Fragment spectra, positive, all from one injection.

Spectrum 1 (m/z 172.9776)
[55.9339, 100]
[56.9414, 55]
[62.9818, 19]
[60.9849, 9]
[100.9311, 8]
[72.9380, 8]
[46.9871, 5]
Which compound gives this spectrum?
Likely inorganic or metal-containing ion. Eluted at 3.5 min.

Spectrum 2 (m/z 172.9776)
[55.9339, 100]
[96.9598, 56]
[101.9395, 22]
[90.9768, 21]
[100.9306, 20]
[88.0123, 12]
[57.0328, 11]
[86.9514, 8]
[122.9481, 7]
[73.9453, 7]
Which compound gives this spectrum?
Likely inorganic or metal-containing ion. Eluted at 3.4 min.

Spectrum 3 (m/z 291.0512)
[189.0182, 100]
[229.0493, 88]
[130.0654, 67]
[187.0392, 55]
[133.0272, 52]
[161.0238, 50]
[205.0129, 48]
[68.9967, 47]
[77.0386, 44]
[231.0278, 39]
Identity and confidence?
Mass differences fit C2H4O2 to 231.0278. Fragments with one fitting formula: 130.0654 C9H8N+, 77.0386 C6H5+. Eluted at 3.5 min.

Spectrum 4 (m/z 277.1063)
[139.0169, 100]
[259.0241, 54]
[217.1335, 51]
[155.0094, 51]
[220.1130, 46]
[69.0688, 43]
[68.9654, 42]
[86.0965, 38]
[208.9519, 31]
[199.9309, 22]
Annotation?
Fragments with one fitting formula: 86.0965 C5H12N+, 69.0688 C5H9+. Eluted at 3.6 min.

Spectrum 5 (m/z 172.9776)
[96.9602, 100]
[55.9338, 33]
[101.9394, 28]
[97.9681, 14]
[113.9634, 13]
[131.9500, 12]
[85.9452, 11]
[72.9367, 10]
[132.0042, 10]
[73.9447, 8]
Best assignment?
Likely inorganic or metal-containing ion. Eluted at 3.4 min.

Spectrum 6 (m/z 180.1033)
[41.0381, 100] C3H5+
[69.0329, 34] C4H5O+
[68.0492, 29] C4H6N+
[67.0533, 25] C5H7+
[80.0493, 22] C5H6N+
[43.0535, 20] C3H7+
[77.0386, 19] C6H5+
[82.0647, 16] C5H8N+ (C5H6O2 lost)
[53.0382, 11] C4H5+
[55.0175, 11] C3H3O+
Annotation?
Ion C10H14NO2+, likely [M+H]+ of C10H13NO2; structure open. Eluted at 3.3 min.

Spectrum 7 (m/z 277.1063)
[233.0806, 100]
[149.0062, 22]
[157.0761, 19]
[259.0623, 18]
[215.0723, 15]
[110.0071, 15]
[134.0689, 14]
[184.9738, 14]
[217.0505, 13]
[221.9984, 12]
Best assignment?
Tentative composition C15H17O5+. This scan alone may not settle the call. Eluted at 3.4 min.

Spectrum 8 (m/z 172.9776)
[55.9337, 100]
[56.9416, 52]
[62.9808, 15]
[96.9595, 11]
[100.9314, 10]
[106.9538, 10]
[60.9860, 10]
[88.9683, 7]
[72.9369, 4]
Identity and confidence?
Likely inorganic or metal-containing ion. Eluted at 3.4 min.

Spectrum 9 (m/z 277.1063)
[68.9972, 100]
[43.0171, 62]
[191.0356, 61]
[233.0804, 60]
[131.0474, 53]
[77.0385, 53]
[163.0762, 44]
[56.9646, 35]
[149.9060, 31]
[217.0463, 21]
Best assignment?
Tentative composition C15H17O5+. This scan alone may not settle the call. Eluted at 3.3 min.

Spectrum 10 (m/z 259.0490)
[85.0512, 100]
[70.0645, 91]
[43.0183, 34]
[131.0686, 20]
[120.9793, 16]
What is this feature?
Composition C14H8N2NaO2+; not identified further. Another ion of the same compound would help confirm this. Eluted at 3.6 min.

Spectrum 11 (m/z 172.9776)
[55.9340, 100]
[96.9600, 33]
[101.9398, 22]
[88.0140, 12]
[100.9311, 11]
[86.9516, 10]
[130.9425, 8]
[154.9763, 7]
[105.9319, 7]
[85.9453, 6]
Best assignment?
Likely inorganic or metal-containing ion. Eluted at 3.6 min.

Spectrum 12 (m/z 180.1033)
[41.0378, 100] C3H5+
[82.0651, 50] C5H8N+ (C5H6O2 lost)
[43.0536, 33] C3H7+
[54.0323, 31]
[77.0387, 26] C6H5+
[67.0530, 25] C5H7+
[53.0379, 23] C4H5+
[91.0529, 22] C7H7+ (C3H7NO2 lost)
[117.0561, 21] C8H7N+•
[71.0499, 18] C4H7O+
What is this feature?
Ion C10H14NO2+, likely [M+H]+ of C10H13NO2; structure open. Eluted at 3.4 min.

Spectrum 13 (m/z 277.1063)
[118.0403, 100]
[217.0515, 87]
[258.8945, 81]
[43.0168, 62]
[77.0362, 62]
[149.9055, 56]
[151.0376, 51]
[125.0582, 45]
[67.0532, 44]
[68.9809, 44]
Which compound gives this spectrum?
Tentative composition C15H17O5+. This scan alone may not settle the call. Eluted at 3.4 min.

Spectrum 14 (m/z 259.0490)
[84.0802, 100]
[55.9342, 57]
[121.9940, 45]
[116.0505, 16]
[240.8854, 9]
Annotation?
Composition C14H8N2NaO2+; not identified further. Another ion of the same compound would help confirm this. Some main peaks are unassigned, so the spectrum may be mixed. Eluted at 3.6 min.

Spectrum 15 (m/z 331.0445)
[331.0430, 100] C14H12NaO8+ (precursor)
[271.0190, 44] C12H8NaO6+ (C2H4O2 lost)
[253.0117, 25]
[313.0336, 20]
[223.0057, 12]
[40.9610, 10]
[258.0099, 9]
[263.9417, 8]
[57.0698, 7]
[215.0296, 6] C10H8NaO4+
What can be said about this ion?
Tentative composition C14H12NaO8+. This scan alone may not settle the call. Eluted at 3.4 min.

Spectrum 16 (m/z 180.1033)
[41.0382, 100] C3H5+
[67.0535, 36] C5H7+
[43.0532, 33] C3H7+
[69.0332, 33] C4H5O+
[68.0487, 27] C4H6N+
[77.0380, 26] C6H5+
[118.0646, 24] C8H8N+ (C2H6O2 lost)
[53.0381, 23] C4H5+
[80.0493, 21] C5H6N+
[82.0650, 20] C5H8N+ (C5H6O2 lost)
Annotation?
Ion C10H14NO2+, likely [M+H]+ of C10H13NO2; structure open. Eluted at 3.4 min.

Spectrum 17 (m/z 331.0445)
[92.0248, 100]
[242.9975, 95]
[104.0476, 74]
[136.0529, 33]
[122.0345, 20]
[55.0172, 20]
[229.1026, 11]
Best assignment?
Tentative composition C14H12NaO8+. This scan alone may not settle the call. Eluted at 3.4 min.

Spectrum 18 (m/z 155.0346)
[53.0381, 100] C4H5+
[68.9966, 41] C3HO2+ (C4H6O2 lost)
[57.0686, 36]
[81.0328, 29] C5H5O+ (C2H2O3 lost)
[55.0532, 13] C4H7+ (C3O4 lost)
[72.9357, 10]
[43.0528, 9]
[55.0176, 6] C3H3O+
Which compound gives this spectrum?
Tentatively 2,4-Dihydroxybenzoic acid, O=C(O)c1ccc(O)cc1O (C7H6O4, [M+H]+). Eluted at 3.4 min.
Candidates for C7H6O4 [M+H]+, with the chance of each: 64% 2,4-Dihydroxybenzoic acid, O=C(O)c1ccc(O)cc1O | 36% not listed

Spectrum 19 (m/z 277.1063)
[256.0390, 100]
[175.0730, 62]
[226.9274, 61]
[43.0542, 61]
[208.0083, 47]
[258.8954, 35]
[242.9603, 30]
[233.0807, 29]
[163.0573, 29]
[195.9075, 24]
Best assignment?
Fragments with one fitting formula: 43.0542 C3H7+. Eluted at 3.5 min.

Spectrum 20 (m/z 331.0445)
[243.0625, 100] C12H12NaO4+ (C2O4 lost)
[97.0642, 64] C6H9O+
[139.0052, 27]
[231.0588, 25]
[57.0689, 24]
[218.0201, 23] C11H6O5+•
[164.9882, 19]
[164.8729, 10]
[75.0434, 7] C3H7O2+
Best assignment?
Tentative composition C14H12NaO8+. This scan alone may not settle the call. Eluted at 3.5 min.

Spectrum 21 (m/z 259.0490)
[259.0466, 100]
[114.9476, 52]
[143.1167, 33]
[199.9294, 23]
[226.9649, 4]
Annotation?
Composition C14H8N2NaO2+; not identified further. Another ion of the same compound would help confirm this. Some main peaks are unassigned, so the spectrum may be mixed. Eluted at 3.6 min.

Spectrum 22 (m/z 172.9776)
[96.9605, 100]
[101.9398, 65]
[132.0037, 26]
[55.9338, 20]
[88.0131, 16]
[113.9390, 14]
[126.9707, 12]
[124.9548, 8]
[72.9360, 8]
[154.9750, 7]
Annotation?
Likely inorganic or metal-containing ion. Eluted at 3.6 min.

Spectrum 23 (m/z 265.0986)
[206.0839, 100] C14H10N2+•
[167.0599, 54] C11H7N2+ (*c1nccc2c1[nH]c1ccccc12)
[205.0760, 43] C14H9N2+ (C2H4O2 lost)
[219.0915, 21] C15H11N2+ (CH2O2 lost)
[218.0853, 16]
[209.1062, 12] C14H13N2+ (C2O2 lost)
[93.0689, 11]
[140.0501, 8]
[159.0107, 5]
Identity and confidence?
Likely Perlolyrine, OCc1ccc(-c2nccc3c2[nH]c2ccccc23)o1 (C16H12N2O2, [M+H]+). Eluted at 3.6 min.
Candidates for C16H12N2O2 [M+H]+, with the chance of each: 76% Perlolyrine, OCc1ccc(-c2nccc3c2[nH]c2ccccc23)o1 | 3% [2-(9H-pyrido[3,4-b]indol-1-yl)furan-3-yl]methanol, OCc1ccoc1-c1nccc2c1[nH]c1ccccc12 | 21% not listed

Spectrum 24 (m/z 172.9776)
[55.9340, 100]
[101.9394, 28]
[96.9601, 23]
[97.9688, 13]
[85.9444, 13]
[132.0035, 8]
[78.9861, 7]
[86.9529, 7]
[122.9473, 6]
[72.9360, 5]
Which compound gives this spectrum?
Likely inorganic or metal-containing ion. Eluted at 3.5 min.

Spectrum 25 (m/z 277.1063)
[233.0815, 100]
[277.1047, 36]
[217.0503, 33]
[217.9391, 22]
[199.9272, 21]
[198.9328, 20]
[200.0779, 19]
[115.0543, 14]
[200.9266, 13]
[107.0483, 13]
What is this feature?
Tentative composition C15H17O5+. This scan alone may not settle the call. Eluted at 3.3 min.

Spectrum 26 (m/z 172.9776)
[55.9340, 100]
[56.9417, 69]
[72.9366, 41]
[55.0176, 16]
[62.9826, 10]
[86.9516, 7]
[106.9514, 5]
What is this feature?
Likely inorganic or metal-containing ion. Eluted at 3.6 min.

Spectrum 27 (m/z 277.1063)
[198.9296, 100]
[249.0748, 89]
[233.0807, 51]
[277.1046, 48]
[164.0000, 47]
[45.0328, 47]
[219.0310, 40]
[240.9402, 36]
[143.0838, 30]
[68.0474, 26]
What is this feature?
Fragments with one fitting formula: 45.0328 C2H5O+. Eluted at 3.5 min.

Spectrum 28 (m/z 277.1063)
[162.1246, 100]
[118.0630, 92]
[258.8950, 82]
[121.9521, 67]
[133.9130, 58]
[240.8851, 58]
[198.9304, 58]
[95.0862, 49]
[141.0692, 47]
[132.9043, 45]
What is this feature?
Fragments with one fitting formula: 141.0692 C11H9+, 95.0862 C7H11+. Eluted at 3.5 min.

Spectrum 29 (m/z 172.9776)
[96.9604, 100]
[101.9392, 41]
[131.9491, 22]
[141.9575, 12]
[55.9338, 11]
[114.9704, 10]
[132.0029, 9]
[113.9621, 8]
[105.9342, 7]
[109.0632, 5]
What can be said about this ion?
Likely inorganic or metal-containing ion. Eluted at 3.5 min.

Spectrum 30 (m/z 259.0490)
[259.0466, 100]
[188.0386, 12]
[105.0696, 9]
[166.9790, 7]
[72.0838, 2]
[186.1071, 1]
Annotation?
Composition C14H8N2NaO2+; not identified further. Another ion of the same compound would help confirm this. Eluted at 3.6 min.

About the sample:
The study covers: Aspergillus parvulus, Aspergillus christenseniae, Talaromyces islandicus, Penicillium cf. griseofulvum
Instrument: 6545 Q-TOF LC/MS
Dataset: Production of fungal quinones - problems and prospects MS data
